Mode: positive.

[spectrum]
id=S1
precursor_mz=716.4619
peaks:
86.0965: 85 "C5H12N+"; 162.9558: 117 "C2H5KO4P+"; 575.5026: 224;
657.3892: 295 "C33H63KO8P+ (C3H9N lost)"; 716.4616: 999 "C36H72KNO8P+ (precursor)"
Assignment: A weak lead: PC 28:0, C36H72NO8P, [M+K]+. A better scan would help confirm this.

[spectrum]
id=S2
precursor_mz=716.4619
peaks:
184.0734: 222; 575.5034: 275; 657.3894: 252 "C33H63KO8P+ (C3H9N lost)";
716.4648: 999 "C36H72KNO8P+ (precursor)"
Assignment: A weak lead: PC 28:0, C36H72NO8P, [M+K]+. A better scan would help confirm this.

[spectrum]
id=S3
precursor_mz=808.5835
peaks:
86.0964: 273 "C5H12N+"; 146.9818: 260 "C2H5NaO4P+"; 625.5165: 326;
749.5086: 558 "C41H75NaO8P+ (C3H9N lost)"; 808.5801: 999 "C44H84NNaO8P+ (precursor)"
Assignment: Best ion formula, uncertain: C44H84NNaO8P+. Likely class: Glycerophospholipids.

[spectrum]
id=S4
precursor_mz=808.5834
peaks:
86.0964: 65 "C5H12N+"; 146.9819: 135 "C2H5NaO4P+"; 625.5164: 109;
749.5085: 203 "C41H75NaO8P+ (C3H9N lost)"; 808.5814: 999 "C44H84NNaO8P+ (precursor)"
Assignment: Likely the lipid PC 36:2 (C44H84NO8P, [M+Na]+).

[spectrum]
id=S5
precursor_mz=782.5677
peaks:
86.0965: 68 "C5H12N+"; 146.9819: 144 "C2H5NaO4P+"; 599.5007: 101 "C37H68NaO4+";
723.4930: 201 "C39H73NaO8P+ (C3H9N lost)"; 782.5675: 999 "C42H82NNaO8P+ (precursor)"
Assignment: Likely the lipid PC 34:1 (C42H82NO8P, [M+Na]+).

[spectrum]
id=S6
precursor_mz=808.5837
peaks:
86.0964: 67 "C5H12N+"; 146.9818: 134 "C2H5NaO4P+"; 625.5161: 111;
749.5082: 201 "C41H75NaO8P+ (C3H9N lost)"; 808.5812: 999 "C44H84NNaO8P+ (precursor)"
Assignment: Best ion formula, uncertain: C44H84NNaO8P+. Likely class: Glycerophospholipids.

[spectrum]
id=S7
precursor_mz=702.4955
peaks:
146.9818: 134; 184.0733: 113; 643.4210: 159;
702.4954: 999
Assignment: Best ion formula, uncertain: C36H72NNaO8P+. What was isolated is the M+2 isotope of that ion.

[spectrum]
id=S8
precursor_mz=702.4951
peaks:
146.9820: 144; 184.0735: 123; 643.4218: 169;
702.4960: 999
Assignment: Best ion formula, uncertain: C36H72NNaO8P+. Likely class: Glycerophospholipids. What was isolated is the M+2 isotope of that ion.

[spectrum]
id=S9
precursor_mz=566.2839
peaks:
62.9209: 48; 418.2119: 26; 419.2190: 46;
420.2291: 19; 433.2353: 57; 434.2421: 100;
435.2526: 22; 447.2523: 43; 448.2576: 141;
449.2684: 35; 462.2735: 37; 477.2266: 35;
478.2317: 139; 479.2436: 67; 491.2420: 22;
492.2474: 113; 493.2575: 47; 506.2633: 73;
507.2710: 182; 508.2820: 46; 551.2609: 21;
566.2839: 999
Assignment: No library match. No confident formula. Neutral losses: C2H4O2 to 506.2633, C5H8O4 to 434.2421.

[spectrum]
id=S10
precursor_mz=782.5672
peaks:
86.0952: 71; 86.9516: 51; 146.9819: 142 "C2H5NaO4P+";
599.5008: 109 "C37H68NaO4+"; 723.4930: 210 "C39H73NaO8P+ (C3H9N lost)"; 782.5672: 999 "C42H82NNaO8P+ (precursor)"
Assignment: Likely the lipid PC 34:1 (C42H82NO8P, [M+Na]+).

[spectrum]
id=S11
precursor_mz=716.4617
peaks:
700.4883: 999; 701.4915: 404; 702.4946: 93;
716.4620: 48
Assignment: Best ion formula, uncertain: C36H72KNO8P+. A better scan would help confirm this. Much of the strong signal is not assigned to this ion.

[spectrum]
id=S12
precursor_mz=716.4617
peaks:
86.0964: 77 "C5H12N+"; 162.9558: 111 "C2H5KO4P+"; 575.5034: 103;
657.3892: 271 "C33H63KO8P+ (C3H9N lost)"; 716.4620: 999 "C36H72KNO8P+ (precursor)"
Assignment: A weak lead: PC 28:0, C36H72NO8P, [M+K]+. A better scan would help confirm this.

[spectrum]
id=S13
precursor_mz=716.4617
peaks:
86.0964: 91 "C5H12N+"; 162.9557: 129 "C2H5KO4P+"; 575.5031: 282;
657.3889: 319 "C33H63KO8P+ (C3H9N lost)"; 716.4608: 999 "C36H72KNO8P+ (precursor)"
Assignment: A weak lead: PC 28:0, C36H72NO8P, [M+K]+. A better scan would help confirm this.

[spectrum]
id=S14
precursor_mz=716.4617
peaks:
86.0964: 87 "C5H12N+"; 162.9557: 114 "C2H5KO4P+"; 575.5030: 256;
657.3889: 296 "C33H63KO8P+ (C3H9N lost)"; 716.4612: 999 "C36H72KNO8P+ (precursor)"
Assignment: A weak lead: PC 28:0, C36H72NO8P, [M+K]+. A better scan would help confirm this.

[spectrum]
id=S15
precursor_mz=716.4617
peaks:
86.0964: 90 "C5H12N+"; 162.9558: 108 "C2H5KO4P+"; 184.0734: 141;
575.5029: 274; 657.3889: 283 "C33H63KO8P+ (C3H9N lost)"; 716.4625: 999 "C36H72KNO8P+ (precursor)"
Assignment: A weak lead: PC 28:0, C36H72NO8P, [M+K]+.

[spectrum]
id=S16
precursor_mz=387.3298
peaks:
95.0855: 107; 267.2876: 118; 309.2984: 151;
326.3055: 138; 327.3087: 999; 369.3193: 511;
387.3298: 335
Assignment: Ion formula C22H44NO4+; adduct and structure open. What was isolated is the M+1 isotope of that ion.

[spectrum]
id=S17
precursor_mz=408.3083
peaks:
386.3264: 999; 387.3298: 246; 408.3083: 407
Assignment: Ion formula C22H43NNaO4+; adduct and structure open. Another ion of the same compound would help confirm this. Much of the strong signal is not assigned to this ion.

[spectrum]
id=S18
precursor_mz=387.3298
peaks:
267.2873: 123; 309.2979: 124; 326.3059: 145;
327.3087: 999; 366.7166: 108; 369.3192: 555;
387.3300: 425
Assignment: Ion formula C22H44NO4+; adduct and structure open. What was isolated is the M+1 isotope of that ion.

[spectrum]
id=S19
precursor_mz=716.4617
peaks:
86.0965: 73 "C5H12N+"; 162.9558: 112 "C2H5KO4P+"; 575.5032: 210;
657.3893: 280 "C33H63KO8P+ (C3H9N lost)"; 716.4612: 999 "C36H72KNO8P+ (precursor)"
Assignment: A weak lead: PC 28:0, C36H72NO8P, [M+K]+. A better scan would help confirm this.

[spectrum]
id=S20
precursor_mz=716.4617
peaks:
86.0964: 81 "C5H12N+"; 162.9557: 115 "C2H5KO4P+"; 575.5027: 229;
657.3889: 284 "C33H63KO8P+ (C3H9N lost)"; 716.4603: 999 "C36H72KNO8P+ (precursor)"
Assignment: A weak lead: PC 28:0, C36H72NO8P, [M+K]+. A better scan would help confirm this.

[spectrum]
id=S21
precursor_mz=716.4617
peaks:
86.0965: 104 "C5H12N+"; 162.9559: 115 "C2H5KO4P+"; 575.5031: 299;
657.3890: 310 "C33H63KO8P+ (C3H9N lost)"; 716.4603: 999 "C36H72KNO8P+ (precursor)"
Assignment: A weak lead: PC 28:0, C36H72NO8P, [M+K]+. A better scan would help confirm this.

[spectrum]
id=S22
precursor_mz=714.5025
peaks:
202.0777: 144; 678.5067: 999 "C36H73NO8P+ (CHNa lost)"; 679.5099: 404;
680.5126: 93; 700.4885: 185 "C36H72NNaO8P+ (CH2 lost)"; 701.4918: 71;
704.5221: 79
Assignment: A weak lead: PE 32:0, C37H74NO8P, [M+Na]+. Another ion of the same compound would help confirm this.
